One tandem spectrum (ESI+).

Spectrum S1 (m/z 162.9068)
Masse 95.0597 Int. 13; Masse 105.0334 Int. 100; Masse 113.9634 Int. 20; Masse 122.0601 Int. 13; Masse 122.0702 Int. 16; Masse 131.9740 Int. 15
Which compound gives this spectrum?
Likely inorganic or metal-containing ion. This scan alone may not settle the call. Estimated probability 0.78. RT = 512 s

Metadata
Organism: Homo sapiens
Acquired on: Q Exactive
Preparation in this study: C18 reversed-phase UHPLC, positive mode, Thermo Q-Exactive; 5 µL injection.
Run details: method: C18 reversed-phase, positive mode, Q Exactive; time: 12:00
Study: SEED - - part 1 Jan 2018
Keywords: SEED, Human
